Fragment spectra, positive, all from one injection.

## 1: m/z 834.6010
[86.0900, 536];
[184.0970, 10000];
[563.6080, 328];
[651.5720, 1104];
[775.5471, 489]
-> Tentatively the lipid PC 40:6 (C48H84NO8P, [M+H]+). tR 44.6 min.
Annotated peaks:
  184.0970 = C9H14NO3+

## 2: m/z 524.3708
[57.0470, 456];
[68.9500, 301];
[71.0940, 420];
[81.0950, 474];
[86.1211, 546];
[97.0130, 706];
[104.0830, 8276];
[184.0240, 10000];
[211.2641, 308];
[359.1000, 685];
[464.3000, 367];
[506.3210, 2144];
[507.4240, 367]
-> Ion formula probably C26H55NO7P+. tR 44.6 min.

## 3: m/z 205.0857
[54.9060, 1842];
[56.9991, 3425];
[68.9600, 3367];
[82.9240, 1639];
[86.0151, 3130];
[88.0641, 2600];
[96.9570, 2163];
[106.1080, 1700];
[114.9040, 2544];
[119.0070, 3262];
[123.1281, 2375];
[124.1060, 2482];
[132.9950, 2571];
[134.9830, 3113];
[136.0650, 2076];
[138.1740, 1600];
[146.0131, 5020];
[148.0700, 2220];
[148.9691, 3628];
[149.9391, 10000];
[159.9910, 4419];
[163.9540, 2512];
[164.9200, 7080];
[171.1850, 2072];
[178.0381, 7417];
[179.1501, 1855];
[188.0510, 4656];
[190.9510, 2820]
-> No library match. No formula scored well. tR 44.6 min.

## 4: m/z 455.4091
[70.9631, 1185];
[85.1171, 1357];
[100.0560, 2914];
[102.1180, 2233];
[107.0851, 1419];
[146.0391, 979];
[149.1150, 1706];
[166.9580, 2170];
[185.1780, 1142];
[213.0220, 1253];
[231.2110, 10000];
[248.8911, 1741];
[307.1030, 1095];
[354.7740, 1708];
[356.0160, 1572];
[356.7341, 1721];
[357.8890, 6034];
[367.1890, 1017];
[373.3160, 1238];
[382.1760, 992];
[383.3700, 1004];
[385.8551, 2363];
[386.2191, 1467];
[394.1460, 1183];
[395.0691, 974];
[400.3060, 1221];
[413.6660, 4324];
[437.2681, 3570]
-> Ion formula probably C28H55O4+. tR 44.6 min.

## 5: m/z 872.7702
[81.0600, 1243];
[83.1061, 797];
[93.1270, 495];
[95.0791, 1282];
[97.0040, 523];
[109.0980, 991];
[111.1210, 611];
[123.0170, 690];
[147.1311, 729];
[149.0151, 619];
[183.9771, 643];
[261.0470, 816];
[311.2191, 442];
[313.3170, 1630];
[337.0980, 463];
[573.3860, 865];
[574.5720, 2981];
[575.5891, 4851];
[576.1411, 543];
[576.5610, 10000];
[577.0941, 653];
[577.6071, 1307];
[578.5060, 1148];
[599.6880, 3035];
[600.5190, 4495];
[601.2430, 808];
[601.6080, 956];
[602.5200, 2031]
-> Composition C55H102NO6+; not identified further. tR 44.6 min.

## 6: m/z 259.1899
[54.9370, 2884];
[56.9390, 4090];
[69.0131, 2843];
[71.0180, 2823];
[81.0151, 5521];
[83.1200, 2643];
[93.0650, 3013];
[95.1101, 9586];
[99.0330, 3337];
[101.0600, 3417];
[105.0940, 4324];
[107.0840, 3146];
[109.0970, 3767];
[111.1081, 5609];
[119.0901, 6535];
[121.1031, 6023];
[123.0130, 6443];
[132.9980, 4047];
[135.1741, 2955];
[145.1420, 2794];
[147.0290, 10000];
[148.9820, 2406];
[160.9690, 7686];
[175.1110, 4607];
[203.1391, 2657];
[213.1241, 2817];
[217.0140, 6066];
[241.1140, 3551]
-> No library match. No formula scored well. tR 44.6 min.

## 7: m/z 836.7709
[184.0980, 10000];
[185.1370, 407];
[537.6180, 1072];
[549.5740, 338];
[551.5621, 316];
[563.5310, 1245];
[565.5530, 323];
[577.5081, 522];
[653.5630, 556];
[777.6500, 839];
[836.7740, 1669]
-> Ion formula probably C52H102NO6+. tR 44.6 min.

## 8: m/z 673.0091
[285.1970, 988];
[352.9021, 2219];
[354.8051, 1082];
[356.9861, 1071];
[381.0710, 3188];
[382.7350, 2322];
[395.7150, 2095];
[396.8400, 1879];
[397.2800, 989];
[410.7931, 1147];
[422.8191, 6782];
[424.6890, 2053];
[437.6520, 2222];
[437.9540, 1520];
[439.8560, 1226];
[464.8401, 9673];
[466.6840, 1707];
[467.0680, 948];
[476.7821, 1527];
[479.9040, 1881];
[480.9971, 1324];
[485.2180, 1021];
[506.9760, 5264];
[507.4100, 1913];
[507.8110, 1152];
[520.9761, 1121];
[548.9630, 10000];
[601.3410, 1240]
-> Likely inorganic or metal-containing ion. tR 44.6 min.

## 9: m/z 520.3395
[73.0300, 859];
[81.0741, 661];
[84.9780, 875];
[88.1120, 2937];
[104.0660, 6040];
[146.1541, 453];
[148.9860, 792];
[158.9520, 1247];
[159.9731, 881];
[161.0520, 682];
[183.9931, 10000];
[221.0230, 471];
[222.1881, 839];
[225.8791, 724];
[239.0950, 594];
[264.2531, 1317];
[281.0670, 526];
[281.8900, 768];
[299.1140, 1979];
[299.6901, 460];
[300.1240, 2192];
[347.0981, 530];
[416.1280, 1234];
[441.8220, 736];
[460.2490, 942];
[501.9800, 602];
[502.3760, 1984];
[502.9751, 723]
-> Ion formula probably C26H51NO7P+. A better scan would help confirm this. tR 44.6 min.

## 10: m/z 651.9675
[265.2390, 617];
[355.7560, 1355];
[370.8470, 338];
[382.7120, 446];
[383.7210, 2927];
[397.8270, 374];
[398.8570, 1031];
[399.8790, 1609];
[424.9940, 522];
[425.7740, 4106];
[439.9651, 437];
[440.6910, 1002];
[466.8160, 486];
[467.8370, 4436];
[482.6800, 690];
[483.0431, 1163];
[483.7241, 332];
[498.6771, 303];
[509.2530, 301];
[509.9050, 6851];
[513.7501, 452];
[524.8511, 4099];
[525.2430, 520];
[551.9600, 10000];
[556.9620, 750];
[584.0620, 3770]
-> Likely inorganic or metal-containing ion. tR 44.6 min.

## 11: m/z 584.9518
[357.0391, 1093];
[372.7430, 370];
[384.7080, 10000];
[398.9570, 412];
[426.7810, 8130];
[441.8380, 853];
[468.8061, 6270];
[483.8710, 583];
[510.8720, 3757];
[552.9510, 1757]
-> Likely inorganic or metal-containing ion. tR 44.6 min.

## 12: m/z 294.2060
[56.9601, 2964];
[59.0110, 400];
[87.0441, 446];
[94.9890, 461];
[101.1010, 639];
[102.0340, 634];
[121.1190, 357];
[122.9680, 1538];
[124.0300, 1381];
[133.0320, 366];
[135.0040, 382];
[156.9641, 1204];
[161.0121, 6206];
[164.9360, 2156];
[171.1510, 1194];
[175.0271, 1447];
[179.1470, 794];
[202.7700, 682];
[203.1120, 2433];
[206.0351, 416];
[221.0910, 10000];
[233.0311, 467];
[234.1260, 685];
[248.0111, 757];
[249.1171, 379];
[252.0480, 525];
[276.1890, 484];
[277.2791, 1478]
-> Ion formula probably C17H28NO3+. A better scan would help confirm this. Some main peaks are unassigned, so the spectrum may be mixed. tR 44.6 min.

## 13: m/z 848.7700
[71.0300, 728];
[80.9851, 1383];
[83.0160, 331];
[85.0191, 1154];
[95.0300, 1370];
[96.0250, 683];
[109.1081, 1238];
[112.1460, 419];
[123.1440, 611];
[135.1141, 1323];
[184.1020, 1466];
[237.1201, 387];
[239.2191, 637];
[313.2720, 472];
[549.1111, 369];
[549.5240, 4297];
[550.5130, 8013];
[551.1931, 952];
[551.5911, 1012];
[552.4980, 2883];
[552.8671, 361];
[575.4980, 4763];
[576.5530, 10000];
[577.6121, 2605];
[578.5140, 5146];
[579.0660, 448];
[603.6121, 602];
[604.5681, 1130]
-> Ion formula probably C53H102NO6+. tR 44.6 min.

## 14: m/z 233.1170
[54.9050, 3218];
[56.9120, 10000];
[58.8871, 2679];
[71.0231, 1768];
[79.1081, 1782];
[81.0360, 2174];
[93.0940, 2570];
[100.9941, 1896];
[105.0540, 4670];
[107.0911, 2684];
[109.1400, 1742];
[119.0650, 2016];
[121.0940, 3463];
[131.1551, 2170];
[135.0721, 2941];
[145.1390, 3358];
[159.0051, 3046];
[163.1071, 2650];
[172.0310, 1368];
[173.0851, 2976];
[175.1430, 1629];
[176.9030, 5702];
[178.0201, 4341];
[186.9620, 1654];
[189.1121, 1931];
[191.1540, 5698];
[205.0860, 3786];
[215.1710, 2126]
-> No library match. No formula scored well. Precursor loses C2H4 to 205.0860. tR 44.6 min.

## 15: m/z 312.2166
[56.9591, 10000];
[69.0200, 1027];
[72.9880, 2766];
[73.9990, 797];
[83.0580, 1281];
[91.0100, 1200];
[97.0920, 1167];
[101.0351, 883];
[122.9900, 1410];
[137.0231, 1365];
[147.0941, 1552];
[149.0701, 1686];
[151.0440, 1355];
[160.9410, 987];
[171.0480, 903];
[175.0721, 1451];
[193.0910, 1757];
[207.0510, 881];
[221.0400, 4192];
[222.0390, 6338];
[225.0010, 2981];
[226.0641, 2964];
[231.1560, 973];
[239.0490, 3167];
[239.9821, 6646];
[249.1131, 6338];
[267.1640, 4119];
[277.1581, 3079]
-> Ion formula probably C17H30NO4+. A better scan would help confirm this. Some main peaks are unassigned, so the spectrum may be mixed. tR 44.6 min.

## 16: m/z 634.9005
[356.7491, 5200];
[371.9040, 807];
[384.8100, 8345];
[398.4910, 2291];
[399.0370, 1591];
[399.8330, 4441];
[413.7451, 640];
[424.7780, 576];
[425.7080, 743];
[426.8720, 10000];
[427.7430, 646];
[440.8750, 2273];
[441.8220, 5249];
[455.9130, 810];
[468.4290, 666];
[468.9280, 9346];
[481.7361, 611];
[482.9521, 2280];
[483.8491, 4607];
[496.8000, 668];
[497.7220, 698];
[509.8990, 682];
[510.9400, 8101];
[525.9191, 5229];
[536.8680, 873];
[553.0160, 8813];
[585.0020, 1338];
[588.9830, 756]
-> Likely inorganic or metal-containing ion. tR 44.5 min.

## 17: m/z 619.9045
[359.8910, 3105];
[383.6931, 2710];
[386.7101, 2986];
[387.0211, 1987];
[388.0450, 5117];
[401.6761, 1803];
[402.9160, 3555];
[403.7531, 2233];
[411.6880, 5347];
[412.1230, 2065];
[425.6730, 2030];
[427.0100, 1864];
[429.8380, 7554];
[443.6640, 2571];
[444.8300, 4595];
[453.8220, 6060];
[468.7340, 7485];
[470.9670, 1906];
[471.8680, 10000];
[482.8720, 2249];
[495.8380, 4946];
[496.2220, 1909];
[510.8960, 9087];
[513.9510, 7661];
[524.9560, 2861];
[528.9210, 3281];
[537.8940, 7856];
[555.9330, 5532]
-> Likely inorganic or metal-containing ion. tR 44.6 min.

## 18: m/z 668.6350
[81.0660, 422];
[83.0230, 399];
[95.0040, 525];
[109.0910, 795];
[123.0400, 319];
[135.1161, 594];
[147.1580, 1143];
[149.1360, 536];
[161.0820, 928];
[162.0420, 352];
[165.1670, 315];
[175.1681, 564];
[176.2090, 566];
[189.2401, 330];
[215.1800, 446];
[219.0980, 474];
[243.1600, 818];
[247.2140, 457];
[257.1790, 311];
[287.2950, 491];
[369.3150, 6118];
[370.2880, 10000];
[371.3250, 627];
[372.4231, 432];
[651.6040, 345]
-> Ion formula probably C45H82NO2+. tR 44.6 min.

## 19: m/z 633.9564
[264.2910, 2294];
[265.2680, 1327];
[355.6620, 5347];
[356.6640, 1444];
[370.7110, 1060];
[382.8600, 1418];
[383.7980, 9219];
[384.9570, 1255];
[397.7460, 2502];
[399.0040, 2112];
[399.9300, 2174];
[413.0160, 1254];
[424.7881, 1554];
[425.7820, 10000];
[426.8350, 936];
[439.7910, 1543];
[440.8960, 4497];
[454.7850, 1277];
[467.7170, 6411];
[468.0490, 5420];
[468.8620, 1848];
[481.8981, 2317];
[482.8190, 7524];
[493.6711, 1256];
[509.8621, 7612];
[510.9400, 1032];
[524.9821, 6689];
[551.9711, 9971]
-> Likely inorganic or metal-containing ion. tR 44.6 min.

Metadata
Organism or sample type: Homo sapiens
Acquired on: Orbitrap Eclipse
Preparation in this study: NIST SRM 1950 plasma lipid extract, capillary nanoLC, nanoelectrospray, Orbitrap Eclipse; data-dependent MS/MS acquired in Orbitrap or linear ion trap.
Run details: method: MS/MS in quadrupole linear ion trap; material: plasma (NIST SRM 1950 reference material)
Data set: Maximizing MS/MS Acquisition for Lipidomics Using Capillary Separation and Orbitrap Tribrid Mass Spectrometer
